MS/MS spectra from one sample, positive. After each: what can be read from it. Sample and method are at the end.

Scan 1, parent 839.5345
strong (>30%): 839.534 [C40H80NaO16+ (precursor)]
weak (<5%): 707.453 [C34H68NaO13+] 227.201 [C14H27O2+] 708.461 663.426 [C32H64NaO12+]
ID: [M+Na]+ of C40H80O16; a weak lead is CCCCCCCCCCCC(=O)OCCOCCOCCOCCOCCOCCOCCOCCOCCOCCOCCOCCOCCOCCO or something close to it. Estimated probability 0.54. RT = 415 s

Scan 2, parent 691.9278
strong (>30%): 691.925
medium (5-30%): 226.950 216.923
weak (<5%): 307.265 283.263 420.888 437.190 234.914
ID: Reads as inorganic or metal-containing ion. Estimated probability 0.65. RT = 465 s

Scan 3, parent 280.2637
strong (>30%): 95.085 [C7H11+] 81.070 [C6H9+] 109.101 [C8H13+] 93.069 [C7H9+] 133.101 [C10H13+]
medium (5-30%): 83.085 [C6H11+] 105.070 [C8H9+] 107.085 [C8H11+] 147.117 [C11H15+] 97.101 [C7H13+] 121.101 [C9H13+] 91.054 [C7H7+] 123.117 [C9H15+] 119.085 [C9H11+] 161.132 69.070 [C5H9+] 67.055 [C5H7+] 245.226 [C18H29+ loss of H2O + NH3] 100.076 [C5H10NO+] 263.237 [C18H31O+ loss of NH3] 135.117 [C10H15+] 79.054 [C6H7+]
ID: Tentatively the lipid FA 18:2 amide (C18H33NO, [M+H]+). Estimated probability 0.56. RT = 448 s

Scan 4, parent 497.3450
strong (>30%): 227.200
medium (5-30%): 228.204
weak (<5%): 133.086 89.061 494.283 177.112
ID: Ranked ion formulas (unconfirmed): C26H50NaO7+ (score 0.22, explains 62%). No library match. RT = 412 s

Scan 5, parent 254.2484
strong (>30%): 83.086 [C6H11+] 97.102 [C7H13+] 135.117 [C10H15+] 69.070 [C5H9+] 93.070 [C7H9+] 95.086 [C7H11+] 100.076 [C5H10NO+] 97.065 [C6H9O+] 212.238 111.080 [C7H11O+] 107.085 [C8H11+] 86.060 [C4H8NO+] 121.101 [C9H13+] 149.133 79.055 [C6H7+] 114.092 [C6H12NO+] 81.070 [C6H9+]
medium (5-30%): 125.096 [C8H13O+] 254.248 [C16H32NO+ (precursor)] 163.148 237.223 219.209
ID: Likely formula C16H31NO ([M+H]+, ion C16H32NO+). Estimated probability 0.73. RT = 434 s

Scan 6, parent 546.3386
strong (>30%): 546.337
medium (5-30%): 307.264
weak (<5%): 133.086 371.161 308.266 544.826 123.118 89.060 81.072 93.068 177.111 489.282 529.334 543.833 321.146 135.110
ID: By mass alone: 133.086 C6H13O3+, 89.060 C4H9O2+. No confident formula. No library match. RT = 405 s

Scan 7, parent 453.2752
strong (>30%): 453.274 [C27H37N2O4+ (precursor)]
medium (5-30%): 227.201 [C14H27O2+] 228.204
weak (<5%): 89.059 133.086 450.766 450.267 95.086 196.085 218.097 174.071 229.209 183.173 109.101
ID: Tentatively Repaglinide, CCOc1cc(CC(=O)NC(CC(C)C)c2ccccc2N2CCCCC2)ccc1C(=O)O (C27H36N2O4, [M+H]+). This scan alone may not settle the call. Estimated probability 0.56. RT = 414 s.
Structure candidates for C27H36N2O4 [M+H]+, most likely first: Repaglinide, CCOc1cc(CC(=O)NC(CC(C)C)c2ccccc2N2CCCCC2)ccc1C(=O)O 0.56; something else 0.44

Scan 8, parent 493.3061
strong (>30%): 493.306 [C30H41N2O4+ (precursor)]
weak (<5%): 307.263 [C20H35O2+] 109.100 [C8H13+] 95.086 [C7H11+] 133.088 490.367 89.060 128.956 463.250 67.054 [C5H7+] 121.102 [C9H13+] 90.978 308.265
ID: Tentative composition C30H41N2O4+. This scan alone may not settle the call. Estimated probability 0.76. RT = 473 s

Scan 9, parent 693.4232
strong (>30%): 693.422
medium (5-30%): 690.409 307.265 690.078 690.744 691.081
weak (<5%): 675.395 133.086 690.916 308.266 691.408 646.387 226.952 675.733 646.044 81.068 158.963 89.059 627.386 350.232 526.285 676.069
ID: By mass alone: 133.086 C6H13O3+, 89.059 C4H9O2+. No confident formula. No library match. RT = 392 s

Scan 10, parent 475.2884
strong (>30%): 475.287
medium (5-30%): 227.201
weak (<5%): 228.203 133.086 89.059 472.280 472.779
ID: By mass alone: 133.086 C6H13O3+. Ranked ion formulas (unconfirmed): C28H43O4S+ (score 0.24, explains 54%). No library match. RT = 413 s

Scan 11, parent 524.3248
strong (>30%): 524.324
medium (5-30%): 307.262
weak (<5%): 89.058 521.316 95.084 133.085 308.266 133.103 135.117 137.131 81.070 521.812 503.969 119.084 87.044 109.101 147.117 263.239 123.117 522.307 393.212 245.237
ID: By mass alone: 147.117 C11H15+, 135.117 C10H15+, 123.117 C9H15+, 109.101 C8H13+, 87.044 C4H7O2+. No confident formula. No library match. RT = 405 s

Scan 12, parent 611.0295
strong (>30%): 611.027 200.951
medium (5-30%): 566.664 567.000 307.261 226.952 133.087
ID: Reads as inorganic or metal-containing ion. Estimated probability 0.80. RT = 448 s

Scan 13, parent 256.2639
strong (>30%): 256.263 [C16H34NO+ (precursor)]
medium (5-30%): 88.076 [C4H10NO+] 102.091 [C5H12NO+] 116.106 [C6H14NO+]
weak (<5%): 74.061 130.122 [C7H16NO+] 71.050 172.170 [C10H22NO+ loss of C6H12] 83.086 [C6H11+] 158.156 97.100 144.136 100.075 [C5H10NO+] 114.090 [C6H12NO+] 71.087 69.071 [C5H9+] 86.059 128.109 107.083 149.134 85.068 97.066
ID: Likely Palmitamide, CCCCCCCCCCCCCCCC(N)=O or a close isomer (C16H33NO, [M+H]+). Class: Fatty Acyls. Estimated probability 0.74. RT = 468 s.
Structure candidates for C16H33NO [M+H]+, most likely first: Palmitamide, CCCCCCCCCCCCCCCC(N)=O 0.74; something else 0.26

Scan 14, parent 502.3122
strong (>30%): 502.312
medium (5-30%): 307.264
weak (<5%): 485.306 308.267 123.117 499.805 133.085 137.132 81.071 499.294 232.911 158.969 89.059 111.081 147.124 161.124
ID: By mass alone: 147.124 C5H15N4O+, 137.132 C10H17+, 123.117 C9H15+, 89.059 C4H9O2+. No confident formula. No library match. RT = 405 s

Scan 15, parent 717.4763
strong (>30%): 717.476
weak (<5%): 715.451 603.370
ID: Tentative composition C44H66N2O4P+. This scan alone may not settle the call. RT = 407 s

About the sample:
Source given for the study: Marine Sediment
Acquired on: impact
Material: marine reef sediment
Method: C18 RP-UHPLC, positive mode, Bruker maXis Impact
Extract: 50% methanol
Dataset: SEED Sediment Samples Dec 2018
Repository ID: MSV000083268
